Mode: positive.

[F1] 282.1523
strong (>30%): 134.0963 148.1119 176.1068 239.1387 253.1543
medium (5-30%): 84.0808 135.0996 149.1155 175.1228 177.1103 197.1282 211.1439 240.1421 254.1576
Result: Tentative composition C14H21N2O4+. The selected precursor is its M+1 isotope peak. It comes off at 3.3 min.

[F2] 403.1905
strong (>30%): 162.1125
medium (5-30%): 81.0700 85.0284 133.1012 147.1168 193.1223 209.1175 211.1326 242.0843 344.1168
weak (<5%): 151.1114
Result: Neutral losses: C3H9N to 344.1168. Small ions: 162.1125 C7H16NO3+, 147.1168 C11H15+, 133.1012 C10H13+, 85.0284 C4H5O2+, 81.0700 C6H9+. Ranked ion formulas (unconfirmed): C18H31N2O6S+ (100% of fragment height). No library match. It comes off at 3.6 min.

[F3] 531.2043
strong (>30%): 199.0209 [C6H8NaO6+] 313.1309 355.1729 [C16H28NaO7+] 375.0527 [C12H16NaO12+] 531.2051 [C22H36NaO13+ precursor]
medium (5-30%): 114.0664 119.0106 [C5H4NaO2+] 163.0002 [C6H4NaO4+] 165.0909 [C10H13O2+] 181.0107 [C6H6NaO5+] 205.0756 217.0320 [C6H10NaO7+] 295.1214 471.1544
Result: C22H36NaO13+; most likely C22H36O13 as [M+Na]+. No structure assigned. Another ion of the same compound would help confirm this. It comes off at 3.7 min.

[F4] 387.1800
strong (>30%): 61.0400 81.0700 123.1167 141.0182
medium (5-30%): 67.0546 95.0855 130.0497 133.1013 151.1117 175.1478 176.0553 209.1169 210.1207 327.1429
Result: Small ions: 151.1117 C10H15O+, 133.1013 C10H13+, 130.0497 C5H8NO3+, 123.1167 C9H15+, 95.0855 C7H11+, 81.0700 C6H9+, 67.0546 C5H7+. No confident formula. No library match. It comes off at 3.8 min.

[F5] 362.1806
strong (>30%): 71.0494 [C4H7O+] 81.0700 [C6H9+] 85.0284 [C4H5O2+] 95.0855 [C7H11+] 99.0440 [C5H7O2+] 117.0545 [C5H9O3+] 119.0857 [C9H11+] 122.0269 123.0804 [C8H11O+] 123.1166 [C9H15+]
medium (5-30%): 93.0699 [C7H9+] 99.0804 [C6H11O+] 107.0855 [C8H11+] 223.1693 [C14H23O2+]
Result: Tentative composition C16H28NO8+. It comes off at 3.8 min.

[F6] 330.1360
strong (>30%): 93.0699 [C7H9+] 121.1011 [C9H13+] 122.0269 [C3H8NO2S+] 130.0498 [C5H8NO3+] 149.0961 [C10H13O+] 164.0375 [C5H10NO3S+]
medium (5-30%): 76.0217 [C2H6NS+] 81.0699 [C6H9+] 84.0445 [C4H6NO+] 85.0284 [C4H5O2+] 109.1011 [C8H13+] 118.0320 [C4H8NOS+] 146.0269 [C5H8NO2S+] 181.0679 [C10H13OS+]
Result: C15H24NO5S+; most likely C15H23NO5S as [M+H]+. No structure assigned. It comes off at 3.9 min.

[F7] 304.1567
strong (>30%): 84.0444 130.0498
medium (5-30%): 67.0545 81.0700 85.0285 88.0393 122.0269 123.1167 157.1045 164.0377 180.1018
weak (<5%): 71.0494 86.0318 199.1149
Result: Ranked ion formulas (unconfirmed): C14H26NO4S+ (97% of fragment height). If right, neutral C14H25NO4S, [M+H]+. If C14H26NO4S+: main product ions: 199.1149 C11H19OS+, 180.1018 C10H14NO2+, 164.0377 C5H10NO3S+, 157.1045 C9H17S+, 130.0498 C5H8NO3+, 123.1167 C9H15+, 122.0269 C3H8NO2S+, 88.0393 C3H6NO2+, 85.0285 C4H5O2+, 84.0444 C4H6NO+, 81.0700 C6H9+, 71.0494 C4H7O+, 67.0545 C5H7+. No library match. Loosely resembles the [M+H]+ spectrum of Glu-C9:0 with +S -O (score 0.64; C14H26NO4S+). It comes off at 3.9 min.

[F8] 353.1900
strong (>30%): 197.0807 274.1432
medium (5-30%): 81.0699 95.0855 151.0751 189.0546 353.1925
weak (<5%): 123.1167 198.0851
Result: Small ions: 95.0855 C7H11+, 81.0699 C6H9+. No confident formula. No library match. It comes off at 4.0 min.

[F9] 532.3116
strong (>30%): 61.0400 62.0605 [C2H8NO+] 107.0854 [C8H11+] 121.1011 [C9H13+] 149.0961 [C10H13O+] 167.1067 [C10H15O2+] 277.2156 [C18H29O2+] 278.2189 320.2584 [C20H34NO2+]
medium (5-30%): 81.0699 [C6H9+] 93.0699 [C7H9+] 95.0856 [C7H11+] 135.1167 [C10H15+] 147.1168 [C11H15+]
Result: Tentative composition C26H46NO10+. It comes off at 4.2 min.

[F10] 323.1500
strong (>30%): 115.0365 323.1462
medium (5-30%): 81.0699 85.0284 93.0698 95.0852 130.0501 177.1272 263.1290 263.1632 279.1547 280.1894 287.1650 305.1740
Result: Small ions: 130.0501 C5H8NO3+, 95.0852 C7H11+, 93.0698 C7H9+, 85.0284 C4H5O2+, 81.0699 C6H9+. No confident formula. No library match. It comes off at 4.2 min.

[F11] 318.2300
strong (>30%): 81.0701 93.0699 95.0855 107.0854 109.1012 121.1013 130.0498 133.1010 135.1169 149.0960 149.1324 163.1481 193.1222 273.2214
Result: Small ions: 109.1012 C8H13+, 107.0854 C8H11+, 95.0855 C7H11+, 93.0699 C7H9+, 81.0701 C6H9+. No confident formula. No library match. It comes off at 4.2 min.

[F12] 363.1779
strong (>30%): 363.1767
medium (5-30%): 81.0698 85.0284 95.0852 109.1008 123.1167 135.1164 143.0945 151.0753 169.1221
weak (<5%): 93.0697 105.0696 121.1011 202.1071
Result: Small ions: 135.1164 C10H15+, 123.1167 C9H15+, 121.1011 C9H13+, 109.1008 C8H13+, 105.0696 C8H9+, 95.0852 C7H11+, 93.0697 C7H9+, 85.0284 C4H5O2+, 81.0698 C6H9+. No confident formula. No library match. It comes off at 4.5 min.

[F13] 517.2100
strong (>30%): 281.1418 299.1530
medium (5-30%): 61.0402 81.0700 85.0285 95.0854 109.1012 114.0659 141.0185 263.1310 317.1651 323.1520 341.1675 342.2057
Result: Small ions: 141.0185 C6H5O4+, 114.0659 C4H8N3O+, 109.1012 C8H13+, 95.0854 C7H11+, 85.0285 C4H5O2+, 81.0700 C6H9+. No confident formula. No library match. It comes off at 4.5 min.

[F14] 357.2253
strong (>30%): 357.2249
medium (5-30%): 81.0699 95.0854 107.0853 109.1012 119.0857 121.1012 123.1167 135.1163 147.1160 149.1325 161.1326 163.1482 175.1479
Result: Small ions: 163.1482 C12H19+, 161.1326 C12H17+, 149.1325 C11H17+, 147.1160 C11H15+, 135.1163 C10H15+, 123.1167 C9H15+, 121.1012 C9H13+, 119.0857 C9H11+, 109.1012 C8H13+, 107.0853 C8H11+, 95.0854 C7H11+, 81.0699 C6H9+. Ranked ion formulas (unconfirmed): C19H33O6+ (100% of fragment height). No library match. It comes off at 4.7 min.

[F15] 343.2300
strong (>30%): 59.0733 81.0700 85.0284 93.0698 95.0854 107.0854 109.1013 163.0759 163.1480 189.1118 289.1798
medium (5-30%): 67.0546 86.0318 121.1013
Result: Small ions: 163.1480 C12H19+, 121.1013 C9H13+, 109.1013 C8H13+, 107.0854 C8H11+, 95.0854 C7H11+, 93.0698 C7H9+, 85.0284 C4H5O2+, 81.0700 C6H9+, 67.0546 C5H7+. No confident formula. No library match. It comes off at 4.7 min.

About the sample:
Source: Homo sapiens
Instrument: Q Exactive
Preparation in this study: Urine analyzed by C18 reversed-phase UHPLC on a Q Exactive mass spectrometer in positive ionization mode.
Sample metadata: clinical group: healthy; method: C18 RP-UHPLC positive mode, Q Exactive; material: urine
Project: SEED Grants - - Urine
